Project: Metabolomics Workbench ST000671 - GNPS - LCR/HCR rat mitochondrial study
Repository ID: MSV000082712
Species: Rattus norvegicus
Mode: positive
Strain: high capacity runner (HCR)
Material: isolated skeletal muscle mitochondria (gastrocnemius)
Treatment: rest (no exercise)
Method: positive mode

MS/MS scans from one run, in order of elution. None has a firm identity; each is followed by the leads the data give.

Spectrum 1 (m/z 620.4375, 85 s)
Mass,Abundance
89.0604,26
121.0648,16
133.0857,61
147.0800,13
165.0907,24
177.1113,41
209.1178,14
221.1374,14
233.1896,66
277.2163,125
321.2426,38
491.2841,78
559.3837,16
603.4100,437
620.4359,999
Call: Tentatively Igepal CA, CC(C)(C)CC(C)(C)c1ccc(OCCOCCOCCOCCOCCOCCOCCOCCOCCO)cc1 (C32H58O10, [M+NH4]+). Likely class: Benzene and substituted derivatives.
Chance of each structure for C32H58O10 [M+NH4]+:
  57% Igepal CA, CC(C)(C)CC(C)(C)c1ccc(OCCOCCOCCOCCOCCOCCOCCOCCOCCO)cc1
  13% CCCCCCCCc1ccc(OCCOCCOCCOCCOCCOCCOCCOCCOCCO)cc1
  30% other
Peaks:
  620.4359 C32H62NO10+ precursor
  603.4100 C32H59O10+ (NH3 lost)
  491.2841 C24H43O10+ (C8H19N lost)
  321.2426 C20H33O3+
  277.2163 C18H29O2+
  233.1896 C16H25O+
  177.1113 C8H17O4+
  165.0907 C10H13O2+
  133.0857 C6H13O3+
  89.0604 C4H9O2+

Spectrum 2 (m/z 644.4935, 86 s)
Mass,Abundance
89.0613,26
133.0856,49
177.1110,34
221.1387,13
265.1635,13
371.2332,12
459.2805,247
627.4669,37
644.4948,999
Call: Tentatively CCCCCCCCCCCCOCCOCCOCCOCCOCCOCCOCCOCCOCCOCCO or a related isomer (C32H66O11, [M+NH4]+).
Chance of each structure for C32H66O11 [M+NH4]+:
  35% CCCCCCCCCCCCOCCOCCOCCOCCOCCOCCOCCOCCOCCOCCO
  3% CCCCCCCCCCC(C)OCCOCCOCCOCCOCCOCCOCCOCCOCCOCCO (in silico)
  62% other
Peaks:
  644.4948 C32H70NO11+ precursor
  627.4669 C32H67O11+ (NH3 lost)
  459.2805 C20H43O11+ (C12H27N lost)
  265.1635 C12H25O6+
  221.1387 C10H21O5+
  177.1110 C8H17O4+
  133.0856 C6H13O3+

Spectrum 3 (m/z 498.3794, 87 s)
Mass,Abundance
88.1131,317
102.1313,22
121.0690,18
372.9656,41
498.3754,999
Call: Best ion formula, uncertain: C28H52NO6+. Another ion of the same compound would help confirm this.
Peaks:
  498.3754 C28H52NO6+ precursor
  88.1131 C5H14N+

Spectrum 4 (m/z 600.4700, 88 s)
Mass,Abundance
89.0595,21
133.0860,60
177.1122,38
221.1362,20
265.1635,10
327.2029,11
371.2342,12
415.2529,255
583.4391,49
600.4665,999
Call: [M+NH4]+ of C30H62O10; probably Polidocanol, CCCCCCCCCCCCOCCOCCOCCOCCOCCOCCOCCOCCOCCO or a near isomer. Likely class: Organooxygen compounds.
Chance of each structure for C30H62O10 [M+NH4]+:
  85% Polidocanol, CCCCCCCCCCCCOCCOCCOCCOCCOCCOCCOCCOCCOCCO
  15% other
Peaks:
  600.4665 C30H66NO10+ precursor
  583.4391 C30H63O10+ (NH3 lost)
  415.2529 C18H39O10+ (C12H27N lost)
  177.1122 C8H17O4+
  133.0860 C6H13O3+
  89.0595 C4H9O2+

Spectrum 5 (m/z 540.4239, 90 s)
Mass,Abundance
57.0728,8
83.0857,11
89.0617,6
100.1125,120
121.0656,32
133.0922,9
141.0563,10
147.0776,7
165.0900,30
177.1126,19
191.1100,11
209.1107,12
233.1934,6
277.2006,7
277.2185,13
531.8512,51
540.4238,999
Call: Small ions: 121.0656 C8H9O+, 100.1125 C6H14N+, 83.0857 C6H11+. No confident formula. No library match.

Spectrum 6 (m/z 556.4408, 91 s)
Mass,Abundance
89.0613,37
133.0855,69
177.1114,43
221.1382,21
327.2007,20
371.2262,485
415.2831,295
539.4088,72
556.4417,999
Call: Tentatively Octaethylene glycol monododecyl ether, CCCCCCCCCCCCOCCOCCOCCOCCOCCOCCOCCOCCO or a related isomer (C28H58O9, [M+NH4]+). Likely class: Organooxygen compounds.
Chance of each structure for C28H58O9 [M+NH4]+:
  70% Octaethylene glycol monododecyl ether, CCCCCCCCCCCCOCCOCCOCCOCCOCCOCCOCCOCCO
  30% other
Peaks:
  556.4417 C28H62NO9+ precursor
  371.2262 C16H35O9+ (C12H27N lost)
  327.2007 C14H31O8+
  221.1382 C10H21O5+
  177.1114 C8H17O4+
  133.0855 C6H13O3+

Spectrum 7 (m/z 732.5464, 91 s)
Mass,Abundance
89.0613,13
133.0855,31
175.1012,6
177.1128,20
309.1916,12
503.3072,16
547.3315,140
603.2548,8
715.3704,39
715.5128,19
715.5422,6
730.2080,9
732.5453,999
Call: Ion C36H78NO13+, likely [M+NH4]+ of C36H74O13; structure open.
Chance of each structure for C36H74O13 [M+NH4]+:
  35% CCCCCCCCCCCCOCCOCCOCCOCCOCCOCCOCCOCCOCCOCCOCCOCCO
  4% CCCCCCCCCCC(C)OCCOCCOCCOCCOCCOCCOCCOCCOCCOCCOCCOCCO (in silico)
  61% other
Peaks:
  732.5453 C36H78NO13+ precursor
  547.3315 C24H51O13+ (C12H27N lost)
  503.3072 C22H47O12+
  309.1916 C14H29O7+
  177.1128 C8H17O4+
  133.0855 C6H13O3+

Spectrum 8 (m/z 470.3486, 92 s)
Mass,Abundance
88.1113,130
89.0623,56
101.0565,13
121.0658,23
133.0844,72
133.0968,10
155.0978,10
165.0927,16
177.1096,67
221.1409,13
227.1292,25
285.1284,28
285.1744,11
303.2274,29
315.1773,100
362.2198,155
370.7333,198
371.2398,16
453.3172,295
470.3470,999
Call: Small ions: 121.0658 C8H9O+, 88.1113 C5H14N+. No confident formula. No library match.

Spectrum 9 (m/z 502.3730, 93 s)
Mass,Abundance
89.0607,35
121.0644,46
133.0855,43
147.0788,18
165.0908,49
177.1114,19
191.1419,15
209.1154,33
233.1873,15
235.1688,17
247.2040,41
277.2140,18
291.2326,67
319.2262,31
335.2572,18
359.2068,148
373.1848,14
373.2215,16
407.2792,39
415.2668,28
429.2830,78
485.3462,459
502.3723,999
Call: Ion C27H52NO7+, likely [M+NH4]+ of C27H48O7; structure open. Likely class: Benzene and substituted derivatives.
Chance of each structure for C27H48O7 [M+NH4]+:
  13% CCCCCCC(C)(C)c1ccc(OCCOCCOCCOCCOCCOCCO)cc1
  12% CCCCCCCCCc1ccc(OCCOCCOCCOCCOCCOCCO)cc1
  75% other
Peaks:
  502.3723 C27H52NO7+ precursor
  485.3462 C27H49O7+ (NH3 lost)
  429.2830 C23H41O7+ (C4H11N lost)
  415.2668 C22H39O7+ (C5H13N lost)
  407.2792 C24H39O5+ (C3H13NO2 lost)
  359.2068 C18H31O7+ (C9H21N lost)
  247.2040 C17H27O+
  209.1154 C12H17O3+
  165.0908 C10H13O2+
  121.0644 C8H9O+

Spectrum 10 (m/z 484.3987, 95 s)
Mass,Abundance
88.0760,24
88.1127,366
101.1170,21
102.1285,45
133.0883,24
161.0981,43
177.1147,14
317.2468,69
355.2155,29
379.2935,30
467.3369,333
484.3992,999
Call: Small ions: 102.1285 C6H16N+, 88.1127 C5H14N+, 88.0760 C4H10NO+. No confident formula. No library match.

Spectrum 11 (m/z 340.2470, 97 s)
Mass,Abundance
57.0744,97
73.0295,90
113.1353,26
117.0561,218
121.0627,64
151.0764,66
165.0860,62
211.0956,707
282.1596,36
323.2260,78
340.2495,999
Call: Best ion formula, uncertain: C19H34NO4+.
Peaks:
  340.2495 C19H34NO4+ precursor
  211.0956 C11H15O4+ (C8H19N lost)
  151.0764 C9H11O2+ (C10H23NO2 lost)
  73.0295 C3H5O2+

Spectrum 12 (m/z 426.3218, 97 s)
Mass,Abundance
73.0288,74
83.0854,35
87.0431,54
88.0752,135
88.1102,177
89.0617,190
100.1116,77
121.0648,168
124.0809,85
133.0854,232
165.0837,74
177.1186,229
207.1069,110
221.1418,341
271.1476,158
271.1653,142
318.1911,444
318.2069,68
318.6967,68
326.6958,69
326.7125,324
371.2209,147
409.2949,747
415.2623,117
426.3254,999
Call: Neutral losses: NH3 to 409.2949. Small ions: 100.1116 C6H14N+, 88.0752 C4H10NO+, 87.0431 C4H7O2+, 73.0288 C3H5O2+. No confident formula. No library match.

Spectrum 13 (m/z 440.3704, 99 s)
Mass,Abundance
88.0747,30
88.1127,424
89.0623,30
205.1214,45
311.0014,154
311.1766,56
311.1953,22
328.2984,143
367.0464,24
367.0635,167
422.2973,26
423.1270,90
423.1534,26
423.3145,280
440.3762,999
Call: Small ions: 88.1127 C5H14N+, 88.0747 C4H10NO+. No confident formula. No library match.

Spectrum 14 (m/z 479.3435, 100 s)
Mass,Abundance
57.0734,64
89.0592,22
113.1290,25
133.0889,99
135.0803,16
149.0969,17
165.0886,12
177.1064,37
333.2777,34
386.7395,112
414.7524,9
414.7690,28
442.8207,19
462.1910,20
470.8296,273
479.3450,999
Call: Small ions: 149.0969 C10H13O+, 89.0592 C4H9O2+. No confident formula. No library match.

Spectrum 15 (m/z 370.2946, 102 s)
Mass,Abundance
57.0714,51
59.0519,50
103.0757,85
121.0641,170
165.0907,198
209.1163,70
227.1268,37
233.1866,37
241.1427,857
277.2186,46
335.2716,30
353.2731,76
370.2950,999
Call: [M+NH4]+ of C21H36O4, probably COCCOCCOCCOc1ccc(C(C)(C)CC(C)(C)C)cc1.
Chance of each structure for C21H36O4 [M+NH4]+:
  74% COCCOCCOCCOc1ccc(C(C)(C)CC(C)(C)C)cc1
  26% other
Peaks:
  370.2950 C21H40NO4+ precursor
  241.1427 C13H21O4+ (piece *c1ccc(OCCOCCOCCOC)cc1)
  227.1268 C12H19O4+ (C9H21N lost)
  165.0907 C10H13O2+
  121.0641 C8H9O+
  103.0757 C5H11O2+ (piece *CCOCCOC)

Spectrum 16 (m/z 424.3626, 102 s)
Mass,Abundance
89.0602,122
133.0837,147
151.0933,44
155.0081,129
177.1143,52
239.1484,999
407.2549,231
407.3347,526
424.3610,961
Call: [M+NH4]+ of C22H46O6; probably Laureth-5, CCCCCCCCCCCCOCCOCCOCCOCCOCCO or a near isomer.
Chance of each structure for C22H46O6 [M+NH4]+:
  77% Laureth-5, CCCCCCCCCCCCOCCOCCOCCOCCOCCO
  4% CCCCCCCC(C)CCCOCCOCCOCCOCCOCCO
  4% CCCCCCCCCC(C)COCCOCCOCCOCCOCCO
  3% CCCCCCCCC(C)CCOCCOCCOCCOCCOCCO
  12% other
Peaks:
  424.3610 C22H50NO6+ precursor
  407.3347 C22H47O6+ (NH3 lost)
  239.1484 C10H23O6+ (C12H27N lost)
